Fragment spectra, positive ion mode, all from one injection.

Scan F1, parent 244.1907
81.0706: 15 [C6H9+]; 83.0862: 12 [C6H11+]; 90.9772: 10; 95.0861: 13 [C7H11+]; 112.0507: 12; 135.9454: 19; 141.9587: 24; 151.9764: 11; 153.9559: 14; 159.9692: 29; 161.9608: 25; 163.1481: 25 [C12H19+ loss of CH7NO3]; 175.9765: 14; 179.9712: 20; 180.1747: 46 [C12H22N+ loss of CH2O2 + H2O]; 181.1588: 11 [C12H21O+ loss of CH5NO2]; 226.1800: 100 [C13H24NO2+ loss of H2O]; 227.1828: 12
Interpretation: Tentatively N-Undecanoylglycine, CCCCCCCCCCC(=O)NCC(=O)O or a related isomer (C13H25NO3, [M+H]+). Elutes at 8.4 min.
Ranked candidates for C13H25NO3 [M+H]+: N-Undecanoylglycine, CCCCCCCCCCC(=O)NCC(=O)O (0.41); not listed (0.59)

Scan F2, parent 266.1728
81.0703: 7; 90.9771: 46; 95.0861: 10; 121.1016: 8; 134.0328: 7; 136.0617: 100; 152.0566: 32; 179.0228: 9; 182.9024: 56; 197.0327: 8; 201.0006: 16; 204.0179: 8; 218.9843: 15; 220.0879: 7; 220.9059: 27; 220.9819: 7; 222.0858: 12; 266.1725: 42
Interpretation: The ion is C13H25NNaO3+. This ion alone may not settle the call. Some main peaks are unassigned, so the spectrum may be mixed. Elutes at 8.4 min.

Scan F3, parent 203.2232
84.0813: 5 [C5H10N+]; 112.1123: 67; 113.1154: 4; 121.9580: 9; 129.1387: 100 [C7H17N2+ loss of C3H10N2]; 130.1422: 9; 203.2230: 10 [precursor]
Interpretation: Ion formula probably C10H27N4+. The call may need more than this one scan. Elutes at 8.5 min.
Ranked candidates for C10H26N4 [M+H]+: Spermine, NCCCNCCCCNCCCN (0.34); not listed (0.66)

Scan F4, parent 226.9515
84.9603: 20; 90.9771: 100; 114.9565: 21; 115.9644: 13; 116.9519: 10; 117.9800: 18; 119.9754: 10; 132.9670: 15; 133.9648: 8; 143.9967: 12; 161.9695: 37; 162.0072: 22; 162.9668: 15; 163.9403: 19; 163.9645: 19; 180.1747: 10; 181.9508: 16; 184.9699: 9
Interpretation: Likely inorganic or metal-containing ion. Elutes at 8.5 min.

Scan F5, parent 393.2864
90.9770: 8; 149.0236: 29 [C8H5O3+]; 150.0270: 4; 376.2594: 100 [C21H34N3O3+ loss of NH3]; 377.2627: 29
Interpretation: Ion formula probably C21H37N4O3+. Elutes at 8.5 min.
Ranked candidates for C21H33N3O3 [M+NH4]+: CC(C)(C)C(=O)Nc1cc(NC(=O)C(C)(C)C)cc(NC(=O)C(C)(C)C)c1 (0.25); not listed (0.75)

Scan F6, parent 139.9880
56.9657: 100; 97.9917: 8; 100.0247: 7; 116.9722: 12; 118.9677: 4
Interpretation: Likely inorganic or metal-containing ion. Elutes at 8.5 min.

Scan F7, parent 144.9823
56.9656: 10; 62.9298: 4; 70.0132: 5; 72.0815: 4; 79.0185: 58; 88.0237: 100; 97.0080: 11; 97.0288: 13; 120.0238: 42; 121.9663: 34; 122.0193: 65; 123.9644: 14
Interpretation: Formula: undetermined. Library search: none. Elutes at 8.5 min.

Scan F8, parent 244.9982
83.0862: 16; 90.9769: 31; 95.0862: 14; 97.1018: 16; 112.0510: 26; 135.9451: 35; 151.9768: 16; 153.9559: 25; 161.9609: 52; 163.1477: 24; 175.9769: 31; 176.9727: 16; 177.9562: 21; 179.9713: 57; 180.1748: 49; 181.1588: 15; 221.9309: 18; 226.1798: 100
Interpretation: Likely inorganic or metal-containing ion. Elutes at 8.6 min.

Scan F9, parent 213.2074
84.9600: 12; 85.0766: 48 [C4H9N2+]; 86.0969: 11 [C5H12N+]; 88.9531: 51; 95.0859: 12 [C7H11+]; 106.9636: 11; 112.1123: 55 [C7H14N+]; 128.9504: 12; 129.1387: 100 [C7H17N2+ loss of C4H8N2]; 130.9586: 10; 132.9026: 31; 147.9895: 15; 148.9688: 21; 149.9404: 16; 150.0139: 14; 150.9658: 13; 172.9772: 11; 213.2068: 28 [precursor]
Interpretation: Ion formula probably C11H25N4+. This scan alone may not settle the call. Elutes at 8.6 min.

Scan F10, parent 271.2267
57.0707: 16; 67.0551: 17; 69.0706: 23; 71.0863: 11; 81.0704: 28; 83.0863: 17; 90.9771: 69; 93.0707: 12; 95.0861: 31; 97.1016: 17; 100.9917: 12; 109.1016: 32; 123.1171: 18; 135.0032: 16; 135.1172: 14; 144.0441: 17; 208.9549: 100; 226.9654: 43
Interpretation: Small ions: 123.1171 C9H15+, 109.1016 C8H13+, 97.1016 C7H13+, 95.0861 C7H11+, 81.0704 C6H9+. Formula: undetermined. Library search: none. Elutes at 8.6 min.

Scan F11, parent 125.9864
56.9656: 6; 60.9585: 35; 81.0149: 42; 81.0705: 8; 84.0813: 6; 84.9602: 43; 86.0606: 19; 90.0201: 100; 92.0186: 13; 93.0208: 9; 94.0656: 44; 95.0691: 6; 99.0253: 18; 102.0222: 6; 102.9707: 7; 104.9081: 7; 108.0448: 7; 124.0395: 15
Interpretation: Formula: undetermined. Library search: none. Elutes at 8.6 min.

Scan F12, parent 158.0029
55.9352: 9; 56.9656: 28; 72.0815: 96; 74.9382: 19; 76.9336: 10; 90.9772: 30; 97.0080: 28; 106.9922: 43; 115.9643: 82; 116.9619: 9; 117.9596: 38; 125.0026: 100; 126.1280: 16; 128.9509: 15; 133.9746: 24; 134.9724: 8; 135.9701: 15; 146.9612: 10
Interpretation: Formula: undetermined. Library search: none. Elutes at 8.6 min.

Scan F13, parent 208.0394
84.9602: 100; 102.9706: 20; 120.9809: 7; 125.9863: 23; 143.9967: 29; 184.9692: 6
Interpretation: Probably not a sample metabolite as such: calcium adduct ion, CaC7H10N3O2+. Elutes at 8.6 min.

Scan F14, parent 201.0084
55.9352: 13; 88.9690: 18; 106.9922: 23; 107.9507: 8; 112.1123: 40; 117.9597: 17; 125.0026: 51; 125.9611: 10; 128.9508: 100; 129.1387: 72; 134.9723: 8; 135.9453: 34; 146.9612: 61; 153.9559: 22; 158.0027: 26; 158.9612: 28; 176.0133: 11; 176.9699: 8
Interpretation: Probably not a sample metabolite as such: iron adduct ion, FeC6H11NO3+. Elutes at 8.6 min.

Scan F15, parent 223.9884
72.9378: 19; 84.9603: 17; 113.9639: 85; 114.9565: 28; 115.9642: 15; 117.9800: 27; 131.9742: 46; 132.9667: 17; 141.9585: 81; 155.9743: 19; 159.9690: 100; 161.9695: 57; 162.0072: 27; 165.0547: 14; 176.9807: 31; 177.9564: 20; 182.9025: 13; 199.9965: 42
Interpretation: Likely inorganic or metal-containing ion. Elutes at 8.7 min.

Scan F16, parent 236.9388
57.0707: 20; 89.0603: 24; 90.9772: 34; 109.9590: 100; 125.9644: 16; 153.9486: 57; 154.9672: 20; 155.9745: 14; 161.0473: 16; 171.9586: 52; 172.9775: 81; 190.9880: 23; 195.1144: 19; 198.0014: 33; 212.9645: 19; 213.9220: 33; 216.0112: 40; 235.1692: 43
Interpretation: Likely inorganic or metal-containing ion. Elutes at 8.7 min.

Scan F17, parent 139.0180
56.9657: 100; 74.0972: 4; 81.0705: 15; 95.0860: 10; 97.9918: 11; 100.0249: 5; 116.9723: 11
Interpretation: Formula: undetermined. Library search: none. Elutes at 8.7 min.

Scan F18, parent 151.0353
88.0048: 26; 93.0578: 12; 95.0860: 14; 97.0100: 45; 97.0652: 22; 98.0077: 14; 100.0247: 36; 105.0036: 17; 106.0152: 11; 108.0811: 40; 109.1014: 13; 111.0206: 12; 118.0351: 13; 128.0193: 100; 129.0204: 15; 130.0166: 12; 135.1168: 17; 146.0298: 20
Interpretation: Mass differences fit CH3NO to 106.0152. Formula: undetermined. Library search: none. Elutes at 8.7 min.

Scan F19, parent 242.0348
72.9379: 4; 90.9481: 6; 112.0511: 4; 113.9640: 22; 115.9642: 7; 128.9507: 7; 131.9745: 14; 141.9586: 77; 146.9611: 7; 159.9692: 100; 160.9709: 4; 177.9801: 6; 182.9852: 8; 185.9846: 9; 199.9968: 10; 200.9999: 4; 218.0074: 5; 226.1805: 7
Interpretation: Likely inorganic or metal-containing ion. Elutes at 8.8 min.

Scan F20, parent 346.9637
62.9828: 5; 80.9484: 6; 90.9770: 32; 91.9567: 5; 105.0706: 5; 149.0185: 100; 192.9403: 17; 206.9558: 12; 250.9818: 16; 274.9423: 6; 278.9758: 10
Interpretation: Likely inorganic or metal-containing ion. Elutes at 8.8 min.

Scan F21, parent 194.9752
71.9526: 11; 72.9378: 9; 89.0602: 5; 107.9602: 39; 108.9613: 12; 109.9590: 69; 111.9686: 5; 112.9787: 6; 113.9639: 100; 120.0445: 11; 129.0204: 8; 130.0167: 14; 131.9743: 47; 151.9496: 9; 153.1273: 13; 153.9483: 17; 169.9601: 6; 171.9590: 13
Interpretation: Likely inorganic or metal-containing ion. Elutes at 8.8 min.

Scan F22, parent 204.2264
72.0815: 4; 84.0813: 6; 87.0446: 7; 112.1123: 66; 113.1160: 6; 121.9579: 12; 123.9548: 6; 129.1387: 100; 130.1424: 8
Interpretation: Formula: undetermined. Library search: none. Elutes at 8.9 min.

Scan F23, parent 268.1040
57.0706: 7 [C4H9+]; 67.0549: 5 [C5H7+]; 69.0706: 6 [C5H9+]; 70.0660: 10 [C4H8N+]; 81.0706: 7 [C6H9+]; 83.0863: 7 [C6H11+]; 90.9772: 42; 95.0862: 12 [C7H11+]; 107.0858: 6; 121.1018: 5; 136.0617: 100 [C5H6N5+]; 149.0186: 12; 152.0566: 36 [C5H6N5O+]; 202.8963: 5; 220.9057: 23; 222.0284: 7; 228.2323: 11; 229.1335: 6
Interpretation: C10H14N5O4+; most likely C10H13N5O4 as [M+H]+. No structure assigned. Elutes at 8.9 min.

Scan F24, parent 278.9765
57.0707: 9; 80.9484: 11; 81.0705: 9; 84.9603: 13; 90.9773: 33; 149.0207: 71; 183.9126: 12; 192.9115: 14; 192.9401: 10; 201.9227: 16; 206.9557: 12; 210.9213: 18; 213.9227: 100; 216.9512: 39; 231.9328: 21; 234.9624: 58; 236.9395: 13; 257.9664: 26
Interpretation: Likely inorganic or metal-containing ion. Elutes at 8.9 min.

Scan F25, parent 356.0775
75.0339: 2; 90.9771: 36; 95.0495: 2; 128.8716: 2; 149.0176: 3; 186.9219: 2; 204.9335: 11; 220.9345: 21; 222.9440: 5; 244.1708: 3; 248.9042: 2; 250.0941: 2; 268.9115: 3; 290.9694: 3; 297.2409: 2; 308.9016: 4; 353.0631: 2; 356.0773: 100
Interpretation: Likely inorganic or metal-containing ion. Elutes at 8.9 min.

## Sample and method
Source: Streptomyces nojiriensis
Acquired on: Q Exactive HF
Study design: Test upload of LC-MS data from Streptomyces nojiriensis, strain JCM3382, with three runs that appear to be replicates.
Strain: JCM3382
Study: Test upload 20210730 test Data set
